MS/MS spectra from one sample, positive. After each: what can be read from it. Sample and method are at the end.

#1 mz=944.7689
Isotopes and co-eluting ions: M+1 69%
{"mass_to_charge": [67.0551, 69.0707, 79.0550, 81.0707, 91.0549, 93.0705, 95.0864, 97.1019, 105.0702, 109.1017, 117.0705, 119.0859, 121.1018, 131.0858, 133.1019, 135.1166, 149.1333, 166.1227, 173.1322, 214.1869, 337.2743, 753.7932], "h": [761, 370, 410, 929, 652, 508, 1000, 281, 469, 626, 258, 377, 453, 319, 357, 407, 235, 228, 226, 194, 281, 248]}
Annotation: Ion formula probably C61H102NO6+. This scan alone may not settle the call. Retention 3.5 min. CE 30.
Fragment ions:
  m/z 337.2743 C21H37O3+
  m/z 166.1227 C10H16NO+
  m/z 149.1333 C11H17+
  m/z 135.1166 C10H15+
  m/z 133.1019 C10H13+
  m/z 131.0858 C10H11+
  m/z 121.1018 C9H13+
  m/z 119.0859 C9H11+
  m/z 117.0705 C9H9+
  m/z 109.1017 C8H13+
  m/z 105.0702 C8H9+
  m/z 97.1019 C7H13+
  m/z 95.0864 C7H11+
  m/z 93.0705 C7H9+
  m/z 91.0549 C7H7+
  m/z 81.0707 C6H9+
  m/z 79.0550 C6H7+
  m/z 69.0707 C5H9+
  m/z 67.0551 C5H7+

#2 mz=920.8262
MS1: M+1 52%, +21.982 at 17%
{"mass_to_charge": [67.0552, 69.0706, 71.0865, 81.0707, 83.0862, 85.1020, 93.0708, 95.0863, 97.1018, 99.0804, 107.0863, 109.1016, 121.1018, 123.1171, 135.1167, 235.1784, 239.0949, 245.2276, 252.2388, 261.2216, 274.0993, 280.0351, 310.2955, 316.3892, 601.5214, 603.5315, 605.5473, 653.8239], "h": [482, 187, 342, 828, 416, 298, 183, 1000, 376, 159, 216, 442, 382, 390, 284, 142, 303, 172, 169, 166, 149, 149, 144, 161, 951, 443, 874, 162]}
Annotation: By mass alone: 123.1171 C9H15+, 121.1018 C9H13+, 109.1016 C8H13+, 107.0863 C8H11+, 97.1018 C7H13+, 95.0863 C7H11+, 93.0708 C7H9+, 85.1020 C6H13+, 83.0862 C6H11+, 81.0707 C6H9+, 71.0865 C5H11+, 69.0706 C5H9+, 67.0552 C5H7+. Retention 3.5 min. CE 30.

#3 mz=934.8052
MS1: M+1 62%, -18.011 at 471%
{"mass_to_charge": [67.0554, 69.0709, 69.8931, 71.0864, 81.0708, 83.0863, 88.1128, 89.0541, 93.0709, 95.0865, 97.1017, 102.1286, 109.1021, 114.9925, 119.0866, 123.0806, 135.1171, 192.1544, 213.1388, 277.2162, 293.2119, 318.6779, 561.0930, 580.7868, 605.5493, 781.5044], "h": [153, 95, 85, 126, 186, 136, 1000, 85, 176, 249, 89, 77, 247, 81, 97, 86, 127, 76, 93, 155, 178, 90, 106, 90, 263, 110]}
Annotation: By mass alone: 135.1171 C10H15+, 119.0866 C9H11+, 109.1021 C8H13+, 102.1286 C6H16N+, 97.1017 C7H13+, 95.0865 C7H11+, 93.0709 C7H9+, 88.1128 C5H14N+, 83.0863 C6H11+, 81.0708 C6H9+, 71.0864 C5H11+. Retention 3.4 min. CE 30.

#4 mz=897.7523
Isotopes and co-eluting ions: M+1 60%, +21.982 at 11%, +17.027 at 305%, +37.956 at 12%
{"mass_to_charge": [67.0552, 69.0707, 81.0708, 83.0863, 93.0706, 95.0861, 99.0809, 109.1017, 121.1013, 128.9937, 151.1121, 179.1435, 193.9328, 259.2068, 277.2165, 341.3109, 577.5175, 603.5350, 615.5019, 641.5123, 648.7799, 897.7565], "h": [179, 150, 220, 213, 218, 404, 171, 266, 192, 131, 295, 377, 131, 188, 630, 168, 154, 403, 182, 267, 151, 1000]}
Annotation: Composition C57H101O7+; not identified further. Another ion of the same compound would help confirm this. Retention 3.4 min. CE 30.
Fragment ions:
  m/z 897.7565 C57H101O7+ (precursor)
  m/z 615.5019 C39H67O5+
  m/z 259.2068 C18H27O+
  m/z 179.1435 C12H19O+
  m/z 151.1121 C10H15O+
  m/z 121.1013 C9H13+
  m/z 109.1017 C8H13+
  m/z 99.0809 C6H11O+
  m/z 95.0861 C7H11+
  m/z 93.0706 C7H9+
  m/z 83.0863 C6H11+
  m/z 81.0708 C6H9+
  m/z 69.0707 C5H9+
  m/z 67.0552 C5H7+

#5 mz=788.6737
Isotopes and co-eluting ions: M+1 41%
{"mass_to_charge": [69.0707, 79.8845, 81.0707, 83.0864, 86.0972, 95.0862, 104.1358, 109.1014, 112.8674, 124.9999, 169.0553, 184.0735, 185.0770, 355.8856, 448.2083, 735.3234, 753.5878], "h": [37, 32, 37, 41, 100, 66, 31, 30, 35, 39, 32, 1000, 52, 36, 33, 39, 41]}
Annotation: By mass alone: 95.0862 C7H11+, 86.0972 C5H12N+. Retention 3.4 min. CE 30.

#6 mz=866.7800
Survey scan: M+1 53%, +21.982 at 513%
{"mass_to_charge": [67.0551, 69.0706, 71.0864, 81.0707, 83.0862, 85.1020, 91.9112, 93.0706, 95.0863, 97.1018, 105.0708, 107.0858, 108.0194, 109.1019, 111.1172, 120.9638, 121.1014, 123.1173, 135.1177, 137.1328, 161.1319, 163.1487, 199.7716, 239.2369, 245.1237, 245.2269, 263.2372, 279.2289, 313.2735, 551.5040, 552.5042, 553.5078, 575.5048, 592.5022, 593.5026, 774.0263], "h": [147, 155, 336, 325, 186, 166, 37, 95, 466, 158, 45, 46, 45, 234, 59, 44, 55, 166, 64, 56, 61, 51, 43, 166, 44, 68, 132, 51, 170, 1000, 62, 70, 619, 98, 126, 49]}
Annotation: Likely formula C53H100O7 ([M+NH4]+, ion C53H104NO7+). Likely class: Glycerolipids. Retention 3.4 min. CE 30.
Fragment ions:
  m/z 593.5026 C36H67NO5+•
  m/z 245.2269 C18H29+
  m/z 163.1487 C12H19+
  m/z 137.1328 C10H17+
  m/z 135.1177 C10H15+
  m/z 123.1173 C9H15+
  m/z 121.1014 C9H13+
  m/z 111.1172 C8H15+
  m/z 109.1019 C8H13+
  m/z 107.0858 C8H11+
  m/z 105.0708 C8H9+
  m/z 97.1018 C7H13+
  m/z 95.0863 C7H11+
  m/z 93.0706 C7H9+
  m/z 85.1020 C6H13+
  m/z 83.0862 C6H11+
  m/z 81.0707 C6H9+
  m/z 71.0864 C5H11+
  m/z 69.0706 C5H9+
  m/z 67.0551 C5H7+

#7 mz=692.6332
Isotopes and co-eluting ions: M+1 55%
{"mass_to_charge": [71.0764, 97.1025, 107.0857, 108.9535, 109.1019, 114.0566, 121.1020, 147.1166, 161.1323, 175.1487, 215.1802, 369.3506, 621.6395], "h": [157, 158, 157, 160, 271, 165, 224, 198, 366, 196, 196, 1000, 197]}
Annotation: Composition C47H82NO2+; not identified further. Retention 3.7 min. CE 30.

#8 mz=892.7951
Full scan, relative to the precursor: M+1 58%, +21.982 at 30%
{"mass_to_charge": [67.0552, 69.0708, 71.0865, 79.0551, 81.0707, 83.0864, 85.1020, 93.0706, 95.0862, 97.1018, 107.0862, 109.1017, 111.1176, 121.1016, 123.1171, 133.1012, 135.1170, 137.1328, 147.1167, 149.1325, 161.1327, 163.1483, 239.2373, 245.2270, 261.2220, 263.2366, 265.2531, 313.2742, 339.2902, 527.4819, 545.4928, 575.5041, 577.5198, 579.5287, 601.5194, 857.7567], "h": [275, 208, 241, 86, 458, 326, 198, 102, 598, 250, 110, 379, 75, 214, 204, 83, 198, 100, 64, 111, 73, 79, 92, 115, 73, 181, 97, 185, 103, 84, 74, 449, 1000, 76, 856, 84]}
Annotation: Ion formula probably C55H106NO7+. Retention 3.4 min. CE 30.
Fragment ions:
  m/z 577.5198 C37H69O4+
  m/z 339.2902 C21H39O3+
  m/z 313.2742 C19H37O3+
  m/z 265.2531 C18H33O+
  m/z 261.2220 C18H29O+
  m/z 245.2270 C18H29+
  m/z 239.2373 C16H31O+
  m/z 163.1483 C12H19+
  m/z 161.1327 C12H17+
  m/z 149.1325 C11H17+
  m/z 147.1167 C11H15+
  m/z 137.1328 C10H17+
  m/z 135.1170 C10H15+
  m/z 133.1012 C10H13+
  m/z 123.1171 C9H15+
  m/z 121.1016 C9H13+
  m/z 111.1176 C8H15+
  m/z 109.1017 C8H13+
  m/z 107.0862 C8H11+
  m/z 97.1018 C7H13+
  m/z 95.0862 C7H11+
  m/z 93.0706 C7H9+
  m/z 85.1020 C6H13+
  m/z 83.0864 C6H11+
  m/z 81.0707 C6H9+
  m/z 79.0551 C6H7+
  m/z 71.0865 C5H11+
  m/z 69.0708 C5H9+
  m/z 67.0552 C5H7+

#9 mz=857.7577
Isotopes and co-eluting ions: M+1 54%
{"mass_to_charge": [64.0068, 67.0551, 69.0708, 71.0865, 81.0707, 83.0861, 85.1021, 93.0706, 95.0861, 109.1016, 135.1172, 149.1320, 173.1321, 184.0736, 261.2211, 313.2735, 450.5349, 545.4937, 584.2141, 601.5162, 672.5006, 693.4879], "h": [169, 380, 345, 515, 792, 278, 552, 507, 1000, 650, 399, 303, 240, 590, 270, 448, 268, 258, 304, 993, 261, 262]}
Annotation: By mass alone: 135.1172 C10H15+, 109.1016 C8H13+, 95.0861 C7H11+, 93.0706 C7H9+, 85.1021 C6H13+, 83.0861 C6H11+, 81.0707 C6H9+, 71.0865 C5H11+, 69.0708 C5H9+, 67.0551 C5H7+. Retention 3.4 min. CE 30.

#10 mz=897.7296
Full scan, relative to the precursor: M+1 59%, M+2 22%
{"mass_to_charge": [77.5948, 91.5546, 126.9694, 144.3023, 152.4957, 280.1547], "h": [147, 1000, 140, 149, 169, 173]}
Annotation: Composition C55H102KO6+; not identified further. Another ion of the same compound would help confirm this. Much of the strong signal is not assigned to this ion. Retention 3.6 min. CE 30.

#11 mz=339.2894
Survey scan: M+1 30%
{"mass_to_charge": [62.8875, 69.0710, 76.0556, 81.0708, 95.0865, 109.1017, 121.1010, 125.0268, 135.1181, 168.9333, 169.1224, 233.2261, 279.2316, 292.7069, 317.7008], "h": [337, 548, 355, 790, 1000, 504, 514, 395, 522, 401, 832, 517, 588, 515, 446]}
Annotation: Ion formula probably C21H39O3+. Possibly formed in the source. Retention 3.4 min. CE 30.
Fragment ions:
  m/z 169.1224 C10H17O2+
  m/z 135.1181 C10H15+
  m/z 121.1010 C9H13+
  m/z 109.1017 C8H13+
  m/z 95.0865 C7H11+
  m/z 81.0708 C6H9+
  m/z 69.0710 C5H9+

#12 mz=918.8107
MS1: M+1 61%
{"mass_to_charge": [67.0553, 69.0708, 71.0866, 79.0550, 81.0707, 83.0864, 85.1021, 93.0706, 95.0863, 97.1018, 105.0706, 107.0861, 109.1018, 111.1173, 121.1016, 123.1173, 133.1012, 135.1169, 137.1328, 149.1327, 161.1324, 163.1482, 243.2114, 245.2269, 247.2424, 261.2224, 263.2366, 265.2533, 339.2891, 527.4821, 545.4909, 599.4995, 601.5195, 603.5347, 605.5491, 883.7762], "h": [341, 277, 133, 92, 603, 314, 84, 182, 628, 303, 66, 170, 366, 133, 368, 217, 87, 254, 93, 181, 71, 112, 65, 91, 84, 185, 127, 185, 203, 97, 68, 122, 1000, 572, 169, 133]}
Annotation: Ion formula probably C57H108NO7+. Retention 3.4 min. CE 30.
Fragment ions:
  m/z 883.7762 C57H103O6+
  m/z 265.2533 C18H33O+
  m/z 261.2224 C18H29O+
  m/z 247.2424 C18H31+
  m/z 245.2269 C18H29+
  m/z 243.2114 C18H27+
  m/z 163.1482 C12H19+
  m/z 161.1324 C12H17+
  m/z 149.1327 C11H17+
  m/z 137.1328 C10H17+
  m/z 135.1169 C10H15+
  m/z 133.1012 C10H13+
  m/z 123.1173 C9H15+
  m/z 121.1016 C9H13+
  m/z 111.1173 C8H15+
  m/z 109.1018 C8H13+
  m/z 107.0861 C8H11+
  m/z 105.0706 C8H9+
  m/z 97.1018 C7H13+
  m/z 95.0863 C7H11+
  m/z 93.0706 C7H9+
  m/z 85.1021 C6H13+
  m/z 83.0864 C6H11+
  m/z 81.0707 C6H9+
  m/z 79.0550 C6H7+
  m/z 71.0866 C5H11+
  m/z 69.0708 C5H9+
  m/z 67.0553 C5H7+

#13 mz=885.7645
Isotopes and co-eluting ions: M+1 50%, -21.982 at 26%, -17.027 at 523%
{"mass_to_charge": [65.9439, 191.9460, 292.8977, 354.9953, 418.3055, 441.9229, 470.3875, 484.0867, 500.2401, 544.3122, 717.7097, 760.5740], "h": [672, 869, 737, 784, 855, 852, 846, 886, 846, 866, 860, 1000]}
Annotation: Composition C55H101N2O6+; not identified further. Another ion of the same compound would help confirm this. Much of the strong signal is not assigned to this ion. Retention 3.5 min. CE 30.

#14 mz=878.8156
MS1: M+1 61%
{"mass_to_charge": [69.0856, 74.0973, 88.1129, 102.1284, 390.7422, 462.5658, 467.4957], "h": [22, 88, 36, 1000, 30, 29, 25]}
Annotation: Ion formula probably C55H108NO6+. Retention 3.5 min. CE 30.

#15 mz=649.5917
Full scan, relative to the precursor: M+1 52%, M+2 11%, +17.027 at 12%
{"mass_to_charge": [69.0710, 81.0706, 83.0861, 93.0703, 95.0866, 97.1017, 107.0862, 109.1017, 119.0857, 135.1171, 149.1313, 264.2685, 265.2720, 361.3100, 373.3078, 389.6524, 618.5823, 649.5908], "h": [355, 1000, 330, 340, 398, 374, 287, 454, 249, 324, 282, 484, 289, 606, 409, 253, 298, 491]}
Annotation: Ion formula probably C45H77O2+. Retention 3.4 min. CE 30.
Fragment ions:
  m/z 649.5908 C45H77O2+ (precursor)
  m/z 135.1171 C10H15+
  m/z 119.0857 C9H11+
  m/z 109.1017 C8H13+
  m/z 107.0862 C8H11+
  m/z 97.1017 C7H13+
  m/z 95.0866 C7H11+
  m/z 93.0703 C7H9+
  m/z 83.0861 C6H11+
  m/z 81.0706 C6H9+
  m/z 69.0710 C5H9+

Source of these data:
Organism: Homo sapiens
Instrument: Thermo Q Exactive Orbitrap
Study design: Untargeted lipidomics of whole blood from patients with maple syrup urine disease (MSUD), MSUD patients after liver transplantation, and healthy controls. The study asks how blood lipid profiles differ between these groups.
Material: whole blood
Method: reversed-phase C18, positive mode
Clinical group: healthy control
Extract: methanol
This injection: sample source: Whole blood
Title: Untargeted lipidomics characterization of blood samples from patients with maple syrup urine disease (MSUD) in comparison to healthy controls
